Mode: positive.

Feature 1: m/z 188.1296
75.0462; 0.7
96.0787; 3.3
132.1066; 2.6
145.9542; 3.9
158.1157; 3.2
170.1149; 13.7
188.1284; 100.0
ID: The ion is C9H18NO3+. A better scan would help confirm this. RT 48 s.

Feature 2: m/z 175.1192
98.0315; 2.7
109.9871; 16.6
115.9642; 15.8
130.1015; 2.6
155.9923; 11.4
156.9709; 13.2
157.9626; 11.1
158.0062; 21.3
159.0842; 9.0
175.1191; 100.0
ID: Ion formula probably C6H15N4O2+. A better scan would help confirm this. RT 70 s.

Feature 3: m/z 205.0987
146.0592; 11.0 C9H8NO+ loss of C2H5NO
159.0911; 5.4 C10H11N2+ tryptophan immonium
188.0705; 100.0 C11H10NO2+ loss of NH3
189.0723; 15.4
205.0966; 26.5 C11H13N2O2+ (precursor)
ID: Likely Tryptophan, NC(Cc1c[nH]c2ccccc12)C(=O)O (C11H12N2O2, [M+H]+). Class: Indoles and derivatives. RT 77 s.
Chance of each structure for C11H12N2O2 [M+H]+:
82% Tryptophan, NC(Cc1c[nH]c2ccccc12)C(=O)O
18% not listed

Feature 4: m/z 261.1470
86.1124; 38.1
132.1006; 100.0 C6H14NO2+ loss of C5H7NO3
170.1248; 22.5
259.1385; 6.5
ID: Tentatively gamma-Glutamylleucine, CC(C)CC(NC(=O)CCC(N)C(=O)O)C(=O)O or a related isomer (C11H20N2O5, [M+H]+). Class: Carboxylic acids and derivatives. A better scan would help confirm this. RT 90 s.
Chance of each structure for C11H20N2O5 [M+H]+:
61% gamma-Glutamylleucine, CC(C)CC(NC(=O)CCC(N)C(=O)O)C(=O)O
8% gamma-Glu-Ile, CCC(C)C(NC(=O)CCC(N)C(=O)O)C(=O)O
31% not listed

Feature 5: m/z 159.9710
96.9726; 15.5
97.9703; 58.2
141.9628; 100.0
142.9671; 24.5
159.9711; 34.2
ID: Ion formula probably C4H2NO4S+. A better scan would help confirm this. RT 103 s.

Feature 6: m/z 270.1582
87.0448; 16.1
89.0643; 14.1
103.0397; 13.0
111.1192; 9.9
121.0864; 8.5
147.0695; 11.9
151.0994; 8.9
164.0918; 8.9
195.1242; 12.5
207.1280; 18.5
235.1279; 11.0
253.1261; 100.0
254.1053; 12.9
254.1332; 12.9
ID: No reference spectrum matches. No formula scored well. Neutral losses: C2H5NO2 to 195.1242. RT 111 s.

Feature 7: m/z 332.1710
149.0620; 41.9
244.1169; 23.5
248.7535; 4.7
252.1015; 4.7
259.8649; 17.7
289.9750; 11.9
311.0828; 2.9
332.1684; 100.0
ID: Ion formula probably C13H27NNaO7+. Another ion of the same compound would help confirm this. RT 118 s.

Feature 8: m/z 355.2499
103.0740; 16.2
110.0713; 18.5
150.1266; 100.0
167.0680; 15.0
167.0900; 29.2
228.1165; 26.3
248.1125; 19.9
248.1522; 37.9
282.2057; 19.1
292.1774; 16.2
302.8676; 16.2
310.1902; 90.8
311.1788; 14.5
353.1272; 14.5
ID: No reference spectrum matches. Ranked ion formulas (unconfirmed): C19H36N2O2P+ (score 0.16, explains 59%). Neutral losses: C2H7N to 310.1902. RT 123 s.

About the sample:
MS platform: maXis
Study design: Skin swab extracts from human subjects, including lesions, were analysed by LC-MS/MS for untargeted metabolomics. Swabs were arranged on two plates, with blanks, pooled QCs, saline and lotion controls.
Preparation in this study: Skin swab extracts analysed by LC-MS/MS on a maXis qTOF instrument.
Run type: pooled QC
Project: skin swabs
Keywords: skin swabs, lesions
